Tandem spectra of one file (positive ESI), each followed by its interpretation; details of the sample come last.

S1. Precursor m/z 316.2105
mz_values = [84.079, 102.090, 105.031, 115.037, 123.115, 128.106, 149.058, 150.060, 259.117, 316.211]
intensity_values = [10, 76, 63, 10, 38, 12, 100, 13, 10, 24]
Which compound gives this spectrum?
Ion formula C16H30NO5+; adduct and structure open. This scan alone may not settle the call. Much of the strong signal is not assigned to this ion. Retention time: 2.5 min.

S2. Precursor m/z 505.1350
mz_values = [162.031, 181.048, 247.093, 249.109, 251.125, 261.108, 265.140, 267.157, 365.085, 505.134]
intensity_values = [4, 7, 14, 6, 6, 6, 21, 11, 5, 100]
label = ["", "C7H10NaO4+", "C12H16NaO4+", "C12H18NaO4+", "C12H20NaO4+", "C13H18NaO4+", "", "", "", "C22H26NaO12+ precursor"]
Identity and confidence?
C22H26NaO12+; most likely C22H26O12 as [M+Na]+. No structure assigned. Confidence 0.82. Retention time: 3.3 min.
Candidates for C22H26O12 [M+Na]+, with the chance of each: 0.18 COc1cc(OC2OC(COC(=O)c3cc(OC)c(O)c(OC)c3)C(O)C(O)C2O)ccc1O | 0.17 4-Hydroxy-2-methoxyphenol 1-O-(6-O-syringoyl)glucoside, COc1cc(O)ccc1OC1OC(COC(=O)c2cc(OC)c(O)c(OC)c2)C(O)C(O)C1O | 0.65 other

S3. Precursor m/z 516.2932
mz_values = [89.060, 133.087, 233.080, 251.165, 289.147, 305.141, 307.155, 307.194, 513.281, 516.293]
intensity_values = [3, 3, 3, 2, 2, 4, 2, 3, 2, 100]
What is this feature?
By mass alone: 89.060 C4H9O2+. Often a marker: 89.060 (polyethylene glycol unit); isomers are possible. Ranked ion formulas (unconfirmed): C27H43NNaO7+ (86% of fragment height). Retention time: 3.8 min.

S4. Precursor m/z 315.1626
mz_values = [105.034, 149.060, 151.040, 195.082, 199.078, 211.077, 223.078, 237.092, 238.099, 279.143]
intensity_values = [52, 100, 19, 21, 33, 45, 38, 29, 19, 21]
label = ["C7H5O+", "C9H9O2+", "C8H7O3+", "C14H11O+", "C13H11O2+", "C14H11O2+", "", "C16H13O2+ (C3H10O2 lost)", "", ""]
What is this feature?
C19H23O4+; most likely C19H22O4 as [M+H]+. No structure assigned. This scan alone may not settle the call. Confidence 0.80. Retention time: 3.7 min.

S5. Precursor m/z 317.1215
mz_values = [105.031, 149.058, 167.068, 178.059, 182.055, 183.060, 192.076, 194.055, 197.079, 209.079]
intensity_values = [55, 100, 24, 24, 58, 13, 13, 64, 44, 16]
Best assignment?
Ion formula probably C14H21O8+. This scan alone may not settle the call. Much of the strong signal is not assigned to this ion. Retention time: 2.6 min.

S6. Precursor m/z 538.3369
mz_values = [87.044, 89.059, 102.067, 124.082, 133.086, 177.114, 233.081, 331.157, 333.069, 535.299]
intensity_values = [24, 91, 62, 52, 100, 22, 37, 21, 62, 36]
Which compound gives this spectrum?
By mass alone: 89.059 C4H9O2+, 87.044 C4H7O2+. Often a marker: 89.059 (polyethylene glycol unit); isomers are possible. Retention time: 3.9 min.

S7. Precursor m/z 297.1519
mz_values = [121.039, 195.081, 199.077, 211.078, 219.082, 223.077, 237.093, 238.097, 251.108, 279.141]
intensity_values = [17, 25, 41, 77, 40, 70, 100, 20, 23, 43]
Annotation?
Likely metal adduct ion. Confidence 0.77. Retention time: 3.7 min.

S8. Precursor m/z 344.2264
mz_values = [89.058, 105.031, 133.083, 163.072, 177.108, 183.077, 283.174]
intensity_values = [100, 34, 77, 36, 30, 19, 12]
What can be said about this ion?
Ion formula probably C14H34NO8+. This scan alone may not settle the call. Much of the strong signal is not assigned to this ion. Retention time: 2.7 min.

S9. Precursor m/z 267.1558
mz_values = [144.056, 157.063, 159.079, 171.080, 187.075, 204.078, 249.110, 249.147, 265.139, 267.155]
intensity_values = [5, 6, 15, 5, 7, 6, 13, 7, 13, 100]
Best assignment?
Ion formula probably C13H24NaO4+. This scan alone may not settle the call. Retention time: 3.2 min.

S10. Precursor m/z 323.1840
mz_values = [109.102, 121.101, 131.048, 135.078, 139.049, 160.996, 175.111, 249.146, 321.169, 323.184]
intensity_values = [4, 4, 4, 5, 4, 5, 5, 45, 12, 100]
label = ["C8H13+", "C9H13+", "", "C7H12NaO+", "", "", "", "", "", "C16H28NaO5+ precursor"]
Which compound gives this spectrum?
Ion formula probably C16H28NaO5+. This scan alone may not settle the call. Confidence 0.75. Retention time: 4.1 min.

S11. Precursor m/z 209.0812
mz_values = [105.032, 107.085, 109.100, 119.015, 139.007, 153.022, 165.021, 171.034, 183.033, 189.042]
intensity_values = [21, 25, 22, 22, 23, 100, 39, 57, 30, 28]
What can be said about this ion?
Ion formula probably C11H13O4+. This spectrum alone may not be enough to confirm it. Much of the strong signal is not assigned to this ion. Retention time: 3.6 min.

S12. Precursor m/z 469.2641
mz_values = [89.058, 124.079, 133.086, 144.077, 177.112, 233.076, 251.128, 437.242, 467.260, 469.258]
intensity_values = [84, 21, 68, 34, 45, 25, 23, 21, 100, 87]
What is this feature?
By mass alone: 89.058 C4H9O2+. Often a marker: 89.058 (polyethylene glycol unit); isomers are possible. Retention time: 4.0 min.

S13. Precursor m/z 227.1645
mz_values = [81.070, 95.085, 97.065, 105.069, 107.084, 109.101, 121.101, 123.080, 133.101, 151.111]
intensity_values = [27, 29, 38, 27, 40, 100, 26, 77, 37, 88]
label = ["C6H9+", "C7H11+", "C6H9O+", "C8H9+", "", "C8H13+", "C9H13+", "C8H11O+", "C10H13+ (C3H10O3 lost)", "C10H15O+ (C3H8O2 lost)"]
Which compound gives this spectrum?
C13H23O3+; most likely C13H22O3 as [M+H]+. No structure assigned. Confidence 0.78. Retention time: 3.5 min.

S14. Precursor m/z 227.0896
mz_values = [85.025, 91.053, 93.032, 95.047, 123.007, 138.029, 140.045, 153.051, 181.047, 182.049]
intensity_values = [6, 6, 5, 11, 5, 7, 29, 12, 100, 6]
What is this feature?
Ion formula C11H15O5+; adduct and structure open. This scan alone may not settle the call. Much of the strong signal is not assigned to this ion. Retention time: 2.8 min.

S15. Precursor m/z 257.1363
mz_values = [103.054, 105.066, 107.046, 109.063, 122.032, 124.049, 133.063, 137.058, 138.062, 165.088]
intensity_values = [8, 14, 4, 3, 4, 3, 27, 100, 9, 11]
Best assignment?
Ion formula probably C13H21O5+. This scan alone may not settle the call. Much of the strong signal is not assigned to this ion. Retention time: 2.7 min.

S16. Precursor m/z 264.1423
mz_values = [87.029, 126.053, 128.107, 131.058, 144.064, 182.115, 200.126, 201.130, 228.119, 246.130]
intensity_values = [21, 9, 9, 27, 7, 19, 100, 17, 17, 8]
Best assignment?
Neutral losses: 2 H2O to 228.119, CH2O2 + H2O to 200.126. Ranked ion formulas (unconfirmed): C11H22NO6+ (43% of fragment height). The first would be C11H21NO6 as [M+H]+. Assuming C11H22NO6+: fragments: 200.126 C10H18NO3+, 128.107 C7H14NO+. Retention time: 0.5 min.

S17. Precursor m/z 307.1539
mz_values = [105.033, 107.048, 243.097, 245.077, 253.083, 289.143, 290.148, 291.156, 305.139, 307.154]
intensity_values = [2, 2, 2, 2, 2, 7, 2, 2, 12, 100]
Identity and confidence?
Ion formula probably C15H24NaO5+. This scan alone may not settle the call. Retention time: 3.6 min.

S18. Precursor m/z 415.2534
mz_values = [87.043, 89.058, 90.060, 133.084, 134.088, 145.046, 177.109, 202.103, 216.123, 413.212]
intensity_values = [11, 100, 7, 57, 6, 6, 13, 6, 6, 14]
label = ["C4H7O2+", "C4H9O2+ (*CCOCCO)", "", "", "", "", "", "", "", ""]
Which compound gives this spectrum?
[M+H]+ of C18H38O10, probably Nonaethylene glycol, OCCOCCOCCOCCOCCOCCOCCOCCOCCO. Class: Organooxygen compounds. This scan alone may not settle the call. Confidence 0.85. Retention time: 3.1 min.
Candidates for C18H38O10 [M+H]+, with the chance of each: 0.85 Nonaethylene glycol, OCCOCCOCCOCCOCCOCCOCCOCCOCCO | 0.15 other

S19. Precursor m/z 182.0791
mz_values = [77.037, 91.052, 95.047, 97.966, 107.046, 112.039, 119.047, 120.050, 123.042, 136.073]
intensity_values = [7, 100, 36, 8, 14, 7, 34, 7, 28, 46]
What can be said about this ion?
Ion formula probably C9H12NO3+. This scan alone may not settle the call. Much of the strong signal is not assigned to this ion. Retention time: 0.4 min.

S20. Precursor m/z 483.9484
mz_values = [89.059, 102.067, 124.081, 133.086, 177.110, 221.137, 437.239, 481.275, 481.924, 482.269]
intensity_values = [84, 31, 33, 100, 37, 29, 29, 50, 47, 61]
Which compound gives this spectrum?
By mass alone: 89.059 C4H9O2+. Often a marker: 89.059 (polyethylene glycol unit); isomers are possible. Retention time: 4.1 min.

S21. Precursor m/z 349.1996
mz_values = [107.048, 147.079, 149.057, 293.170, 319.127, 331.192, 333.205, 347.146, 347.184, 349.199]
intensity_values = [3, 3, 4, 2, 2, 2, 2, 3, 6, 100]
label = ["", "C8H12NaO+", "C7H10NaO2+", "C15H26NaO4+ (C3H4O lost)", "", "C18H28NaO4+ (H2O lost)", "", "", "", "C18H30NaO5+ precursor"]
Which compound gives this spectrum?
Ion formula probably C18H30NaO5+. This ion alone may not settle the call. Confidence 0.68. Retention time: 4.1 min.

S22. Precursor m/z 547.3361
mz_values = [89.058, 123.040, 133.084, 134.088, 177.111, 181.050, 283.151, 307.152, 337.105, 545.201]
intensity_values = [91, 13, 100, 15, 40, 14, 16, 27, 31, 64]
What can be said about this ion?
Ion formula probably C24H51O13+. Much of the strong signal is not assigned to this ion. Retention time: 3.3 min.

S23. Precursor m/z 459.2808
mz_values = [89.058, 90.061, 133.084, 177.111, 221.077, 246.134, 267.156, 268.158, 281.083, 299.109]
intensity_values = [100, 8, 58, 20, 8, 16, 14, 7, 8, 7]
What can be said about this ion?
Ion formula C20H43O11+; adduct and structure open. This scan alone may not settle the call. Much of the strong signal is not assigned to this ion. Retention time: 3.2 min.

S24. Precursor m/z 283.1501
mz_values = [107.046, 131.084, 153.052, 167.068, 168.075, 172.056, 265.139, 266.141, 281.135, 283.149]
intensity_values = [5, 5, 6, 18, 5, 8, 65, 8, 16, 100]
label = ["C5H8NaO+", "", "C6H10NaO3+", "C7H12NaO3+", "", "", "C13H22NaO4+ (H2O lost)", "", "", ""]
Annotation?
Ion formula probably C13H24NaO5+. Confidence 0.71. Retention time: 2.9 min.

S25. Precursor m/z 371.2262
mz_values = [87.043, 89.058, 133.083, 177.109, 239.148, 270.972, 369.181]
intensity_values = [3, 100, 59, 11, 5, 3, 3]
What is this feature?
Ion formula probably C16H35O9+. This ion alone may not settle the call. Much of the strong signal is not assigned to this ion. Retention time: 2.9 min.

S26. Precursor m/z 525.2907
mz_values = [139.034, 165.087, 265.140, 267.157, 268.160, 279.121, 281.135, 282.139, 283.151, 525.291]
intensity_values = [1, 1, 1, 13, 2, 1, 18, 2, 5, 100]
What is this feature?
[M+Na]+ of C22H46O12, probably undecaethylene glycol, OCCOCCOCCOCCOCCOCCOCCOCCOCCOCCOCCO. This ion alone may not settle the call. Confidence 0.74. Retention time: 3.3 min.

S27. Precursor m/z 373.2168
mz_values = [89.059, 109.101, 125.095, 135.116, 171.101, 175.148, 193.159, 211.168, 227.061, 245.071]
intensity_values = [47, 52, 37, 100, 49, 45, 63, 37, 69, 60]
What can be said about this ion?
By mass alone: 89.059 C4H9O2+. Often a marker: 89.059 (polyethylene glycol unit); isomers are possible. Ranked ion formulas (unconfirmed): C18H33N2O4S+ (91% of fragment height). Retention time: 3.6 min.

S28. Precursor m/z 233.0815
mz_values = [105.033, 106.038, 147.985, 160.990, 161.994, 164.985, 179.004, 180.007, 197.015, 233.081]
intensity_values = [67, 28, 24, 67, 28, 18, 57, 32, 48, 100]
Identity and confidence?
[M+Na]+ of C11H14O4, probably 2-(2-Hydroxyethoxy)ethyl benzoate, O=C(OCCOCCO)c1ccccc1. Much of the strong signal is not assigned to this ion. Retention time: 3.8 min.

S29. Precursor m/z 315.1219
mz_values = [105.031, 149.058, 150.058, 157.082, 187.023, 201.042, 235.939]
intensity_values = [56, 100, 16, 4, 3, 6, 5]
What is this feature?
Ion formula probably C18H19O5+. This scan alone may not settle the call. Much of the strong signal is not assigned to this ion. Retention time: 0.9 min.

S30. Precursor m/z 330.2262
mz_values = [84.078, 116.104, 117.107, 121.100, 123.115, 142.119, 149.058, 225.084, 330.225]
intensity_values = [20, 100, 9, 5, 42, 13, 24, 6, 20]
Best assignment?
Ion formula probably C17H32NO5+. This scan alone may not settle the call. Retention time: 3.0 min.

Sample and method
Sample origin: Homo sapiens
Instrument: maXis
Preparation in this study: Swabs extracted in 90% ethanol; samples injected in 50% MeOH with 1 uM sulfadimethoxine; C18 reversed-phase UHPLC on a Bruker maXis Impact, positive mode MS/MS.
Sample: clinical group: pregnant; method: C18 RP-UHPLC, positive, Bruker maXis Impact; treatment: after probiotic supplement; material: rectal swab
Data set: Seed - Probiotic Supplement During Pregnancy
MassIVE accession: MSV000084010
